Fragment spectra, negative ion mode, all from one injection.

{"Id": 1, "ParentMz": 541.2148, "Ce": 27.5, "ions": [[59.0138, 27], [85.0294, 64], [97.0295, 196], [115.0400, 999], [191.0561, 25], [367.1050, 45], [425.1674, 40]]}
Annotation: By mass alone: 115.0400 C5H7O3-, 97.0295 C5H5O2-, 85.0294 C4H5O2-. Ranked ion formulas (unconfirmed): C23H33N4O11- (100% of fragment height).

{"Id": 2, "ParentMz": 541.2694, "Ce": 27.5, "ions": [[59.0137, 46, "C2H3O2-"], [71.0137, 33, "C3H3O2-"], [73.0292, 11], [78.9859, 34, "CH3O2S-"], [80.9651, 376, "HO3S-"], [94.9809, 93, "CH3O3S-"], [101.0241, 32, "C4H5O3-"], [106.9805, 13], [113.0240, 11], [122.9756, 12], [125.0245, 32, "C6H5O3-"], [127.0399, 12], [134.9758, 35, "C3H3O4S-"], [136.9912, 15], [148.9911, 70, "C4H5O4S-"], [152.9859, 59, "C3H5O5S-"], [164.9867, 124, "C4H5O5S-"], [206.9972, 19, "C6H7O6S-"], [225.0077, 245, "C6H9O7S-"], [241.2173, 38, "C15H29O2-"], [299.0436, 46, "C9H15O9S-"], [541.2686, 999, "C24H45O11S- precursor"]]}
Annotation: Tentatively the lipid SQMG 15:0 (C24H46O11S, [M-H]-). Estimated probability 0.52.

{"Id": 3, "ParentMz": 541.2693, "Ce": 27.5, "ions": [[59.0138, 15, "C2H3O2-"], [61.9882, 34], [71.0137, 49, "C3H3O2-"], [78.9858, 43, "CH3O2S-"], [79.9574, 32], [80.9651, 375, "HO3S-"], [85.0294, 15, "C4H5O2-"], [87.0085, 28, "C3H3O3-"], [94.9809, 105, "CH3O3S-"], [101.0243, 28, "C4H5O3-"], [106.9807, 13], [122.9757, 34, "C2H3O4S-"], [125.0243, 29, "C6H5O3-"], [134.9757, 56, "C3H3O4S-"], [148.9914, 81, "C4H5O4S-"], [152.9859, 55, "C3H5O5S-"], [164.9862, 188, "C4H5O5S-"], [206.9969, 32, "C6H7O6S-"], [225.0077, 277, "C6H9O7S-"], [241.2167, 48, "C15H29O2-"], [299.0456, 53, "C9H15O9S-"], [541.2693, 999, "C24H45O11S- precursor"]]}
Annotation: Tentatively the lipid SQMG 15:0 (C24H46O11S, [M-H]-). Estimated probability 0.52.

{"Id": 4, "ParentMz": 541.2697, "Ce": 27.5, "ions": [[59.0139, 16, "C2H3O2-"], [71.0136, 13], [78.9591, 20], [78.9860, 17, "CH3O2S-"], [79.9571, 35], [80.9652, 386, "HO3S-"], [85.0295, 19, "C4H5O2-"], [87.0087, 21, "C3H3O3-"], [94.9807, 109, "CH3O3S-"], [97.0293, 15], [101.0242, 12], [106.9811, 18, "C2H3O3S-"], [125.0243, 18, "C6H5O3-"], [134.9760, 43, "C3H3O4S-"], [148.9910, 40, "C4H5O4S-"], [152.9856, 71, "C3H5O5S-"], [164.9862, 158, "C4H5O5S-"], [206.9965, 44, "C6H7O6S-"], [225.0074, 225, "C6H9O7S-"], [241.2178, 46, "C15H29O2-"], [299.0437, 23, "C9H15O9S-"], [541.2695, 999, "C24H45O11S- precursor"]]}
Annotation: Tentatively the lipid SQMG 15:0 (C24H46O11S, [M-H]-). Estimated probability 0.52.

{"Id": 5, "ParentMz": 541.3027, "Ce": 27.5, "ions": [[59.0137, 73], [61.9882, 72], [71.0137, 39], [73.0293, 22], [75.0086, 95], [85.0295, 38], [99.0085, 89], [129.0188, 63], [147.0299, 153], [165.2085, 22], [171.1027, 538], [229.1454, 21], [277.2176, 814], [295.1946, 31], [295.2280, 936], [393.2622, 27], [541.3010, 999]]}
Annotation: By mass alone: 171.1027 C9H15O3-, 99.0085 C4H3O3-, 75.0086 C2H3O3-, 59.0137 C2H3O2-. Ranked ion formulas (unconfirmed): C29H41N4O6- (93% of fragment height).

{"Id": 6, "ParentMz": 541.3059, "Ce": 27.5, "ions": [[61.9884, 11], [71.0139, 51, "C3H3O2-"], [75.0086, 13, "C2H3O3-"], [78.9859, 28, "CH3O2S-"], [79.9572, 22], [80.9652, 325, "HO3S-"], [85.0296, 9], [87.0086, 24, "C3H3O3-"], [94.9808, 105, "CH3O3S-"], [101.0244, 13, "C4H5O3-"], [106.9806, 11], [122.9756, 28, "C2H3O4S-"], [125.0241, 28, "C6H5O3-"], [134.9756, 38, "C3H3O4S-"], [136.9911, 22, "C3H5O4S-"], [148.9915, 39, "C4H5O4S-"], [152.9858, 55, "C3H5O5S-"], [152.9968, 12], [164.9864, 121, "C4H5O5S-"], [206.9977, 24, "C6H7O6S-"], [225.0076, 196, "C6H9O7S-"], [541.3059, 999, "C25H49O10S- precursor"]]}
Annotation: Probably SQMG O-16:0, C25H50O10S, as [M-H]-. Estimated probability 0.82.

{"Id": 7, "ParentMz": 541.3059, "Ce": 27.5, "ions": [[71.0137, 30, "C3H3O2-"], [73.0294, 8], [78.9858, 29, "CH3O2S-"], [79.9573, 15], [80.9652, 310, "HO3S-"], [85.0290, 8], [87.0089, 10], [94.9806, 78, "CH3O3S-"], [97.0293, 7], [101.0242, 15, "C4H5O3-"], [106.9810, 12], [122.9753, 12], [125.0242, 15, "C6H5O3-"], [134.9759, 36, "C3H3O4S-"], [136.9911, 14, "C3H5O4S-"], [148.9912, 55, "C4H5O4S-"], [152.9860, 56, "C3H5O5S-"], [164.9863, 105, "C4H5O5S-"], [206.9967, 28, "C6H7O6S-"], [225.0076, 185, "C6H9O7S-"], [541.3060, 999, "C25H49O10S- precursor"]]}
Annotation: Probably SQMG O-16:0, C25H50O10S, as [M-H]-. Estimated probability 0.82.

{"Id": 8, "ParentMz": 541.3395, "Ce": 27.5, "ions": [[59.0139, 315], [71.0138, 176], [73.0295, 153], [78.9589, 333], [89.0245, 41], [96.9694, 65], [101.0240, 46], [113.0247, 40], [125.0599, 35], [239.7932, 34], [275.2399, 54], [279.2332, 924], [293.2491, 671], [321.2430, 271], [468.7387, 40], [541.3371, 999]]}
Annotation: By mass alone: 73.0295 C3H5O2-, 71.0138 C3H3O2-, 59.0139 C2H3O2-.

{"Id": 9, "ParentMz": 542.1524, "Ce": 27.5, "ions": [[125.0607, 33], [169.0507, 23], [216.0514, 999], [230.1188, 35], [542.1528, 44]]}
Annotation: Ranked ion formulas (unconfirmed): C23H28NO14- (86% of fragment height). Top candidate: [M-H]- of C23H29NO14.

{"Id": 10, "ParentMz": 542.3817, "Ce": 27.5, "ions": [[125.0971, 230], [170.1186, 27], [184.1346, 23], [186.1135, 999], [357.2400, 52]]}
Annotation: Ranked ion formulas (unconfirmed): C26H57NO8P- (100% of fragment height); C28H52N3O7- (100% of fragment height). Assuming C26H57NO8P-: peaks explained: 357.2400 C16H38O6P-, 186.1135 C9H16NO3-, 125.0971 C8H13O-.

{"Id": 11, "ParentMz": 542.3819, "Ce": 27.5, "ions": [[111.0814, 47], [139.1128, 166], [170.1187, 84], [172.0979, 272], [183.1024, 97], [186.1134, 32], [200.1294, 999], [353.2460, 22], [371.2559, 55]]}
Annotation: Ranked ion formulas (unconfirmed): C26H57NO8P- (100% of fragment height); C28H52N3O7- (100% of fragment height). Assuming C26H57NO8P-: fragments: 371.2559 C17H40O6P-, 200.1294 C10H18NO3-, 183.1024 C10H15O3-, 172.0979 C8H14NO3-, 170.1187 C9H16NO2-, 139.1128 C9H15O-, 111.0814 C7H11O-.

{"Id": 12, "ParentMz": 543.2304, "Ce": 27.5, "ions": [[59.0138, 475, "C2H3O2-"], [71.0138, 272, "C3H3O2-"], [85.0293, 24], [89.0244, 493, "C3H5O3-"], [101.0244, 238, "C4H5O3-"], [113.0243, 160, "C5H5O3-"], [119.0349, 179, "C4H7O4-"], [179.0570, 45, "C6H11O6-"], [279.1088, 999, "C11H19O8-"], [279.2326, 24]]}
Annotation: Ion formula probably C22H39O15-. Estimated probability 0.82.

{"Id": 13, "ParentMz": 543.2458, "Ce": 27.5, "ions": [[59.0139, 999, "C2H3O2-"], [71.0138, 199, "C3H3O2-"], [89.0244, 458, "C3H5O3-"], [101.0244, 139, "C4H5O3-"], [113.0243, 109, "C5H5O3-"], [115.0402, 151, "C5H7O3-"], [119.0349, 174, "C4H7O4-"], [143.0348, 25], [161.0457, 96, "C6H9O5-"], [179.0562, 433, "C6H11O6-"], [543.2462, 131, "C26H39O12- precursor"]]}
Annotation: Ion formula probably C26H39O12-. Estimated probability 0.90.

{"Id": 14, "ParentMz": 544.2782, "Ce": 27.5, "ions": [[59.0137, 68, "C2H3O2-"], [96.0090, 73, "C4H2NO2-"], [98.0246, 145, "C4H4NO2-"], [109.0170, 69], [130.0663, 85, "C9H8N-"], [130.0873, 719, "C6H12NO2-"], [138.0925, 293, "C8H12NO-"], [139.0874, 74, "C7H11N2O-"], [140.0716, 29], [166.0873, 398, "C9H12NO2-"], [202.0987, 436, "C11H12N3O-"], [225.1601, 143, "C12H21N2O2-"], [233.1660, 67, "C14H21N2O-"], [235.1808, 199], [243.1713, 61, "C12H23N2O3-"], [261.1607, 182, "C15H21N2O2-"], [279.1716, 123, "C15H23N2O3-"], [307.0479, 139], [322.0721, 166], [323.1617, 362, "C16H23N2O5-"], [526.2671, 824, "C27H36N5O6-"], [544.2784, 999, "C27H38N5O7- precursor"]]}
Annotation: C27H38N5O7-; most likely C27H39N5O7 as [M-H]-. No structure assigned. Estimated probability 0.73.

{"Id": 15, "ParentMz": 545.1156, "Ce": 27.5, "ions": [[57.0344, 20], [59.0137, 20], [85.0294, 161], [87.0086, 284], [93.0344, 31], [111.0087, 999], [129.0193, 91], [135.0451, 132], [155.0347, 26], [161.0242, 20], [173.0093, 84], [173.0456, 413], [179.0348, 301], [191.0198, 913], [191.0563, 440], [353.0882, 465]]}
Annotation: Ranked ion formulas (unconfirmed): C22H25O16- (95% of fragment height); C23H29O11S2- (95% of fragment height). Top candidate: [M-H]- of C22H26O16. Assuming C22H25O16-: main product ions: 353.0882 C16H17O9-, 191.0563 C7H11O6-, 191.0198 C6H7O7-, 179.0348 C9H7O4-, 173.0456 C7H9O5-, 173.0093 C6H5O6-, 135.0451 C8H7O2-, 129.0193 C5H5O4-, 111.0087 C5H3O3-, 87.0086 C3H3O3-, 85.0294 C4H5O2-.

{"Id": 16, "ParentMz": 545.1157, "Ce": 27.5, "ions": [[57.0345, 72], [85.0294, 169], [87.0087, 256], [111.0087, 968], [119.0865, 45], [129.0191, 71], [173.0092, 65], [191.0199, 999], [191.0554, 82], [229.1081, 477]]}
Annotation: By mass alone: 111.0087 C5H3O3-, 87.0087 C3H3O3-, 85.0294 C4H5O2-, 57.0345 C3H5O-.

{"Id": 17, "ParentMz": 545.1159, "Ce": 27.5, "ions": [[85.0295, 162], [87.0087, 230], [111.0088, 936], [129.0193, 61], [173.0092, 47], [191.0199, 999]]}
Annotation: Ranked ion formulas (unconfirmed): C22H25O16- (92% of fragment height); C23H29O11S2- (95% of fragment height). Top candidate: [M-H]- of C22H26O16. Assuming C22H25O16-: main product ions: 191.0199 C6H7O7-, 173.0092 C6H5O6-, 129.0193 C5H5O4-, 111.0088 C5H3O3-, 87.0087 C3H3O3-, 85.0295 C4H5O2-.

{"Id": 18, "ParentMz": 545.1288, "Ce": 27.5, "ions": [[59.0138, 41, "C2H3O2-"], [71.0137, 20], [78.9591, 165, "O3P-"], [89.0242, 100, "C3H5O3-"], [96.9600, 418], [96.9695, 457, "H2O4P-"], [99.0087, 237, "C4H3O3-"], [113.0243, 88, "C5H5O3-"], [119.0351, 20], [135.0453, 150, "C8H7O2-"], [149.0452, 49, "C5H9O5-"], [161.0446, 39], [191.0564, 81, "C7H11O6-"], [315.1086, 100], [447.1511, 999, "C20H23N4O8-"], [545.1282, 68, "C20H26N4O12P- precursor"]]}
Annotation: Ion formula probably C20H26N4O12P-. Estimated probability 0.51.

{"Id": 19, "ParentMz": 545.1520, "Ce": 27.5, "ions": [[137.0244, 20], [191.0563, 999, "C7H11O6-"], [353.0882, 206, "C16H17O9-"], [383.1344, 32]]}
Annotation: Ion formula probably C23H29O15-. Estimated probability 0.60.

{"Id": 20, "ParentMz": 545.1520, "Ce": 27.5, "ions": [[191.0562, 999, "C7H11O6-"], [353.0883, 224, "C16H17O9-"]]}
Annotation: Ion formula probably C23H29O15-. Estimated probability 0.60.

{"Id": 21, "ParentMz": 545.1519, "Ce": 27.5, "ions": [[191.0563, 999, "C7H11O6-"], [353.0880, 234, "C16H17O9-"]]}
Annotation: Ion formula probably C23H29O15-. Estimated probability 0.60.

{"Id": 22, "ParentMz": 545.1522, "Ce": 27.5, "ions": [[59.0139, 44, "C2H3O2-"], [105.0192, 20], [147.0302, 29], [191.0564, 999, "C7H11O6-"], [353.0886, 223, "C16H17O9-"]]}
Annotation: Ion formula probably C23H29O15-. Estimated probability 0.60.

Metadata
Organism listed for the study: Coptis chinensis
Mass spectrometer: Q Exactive
Data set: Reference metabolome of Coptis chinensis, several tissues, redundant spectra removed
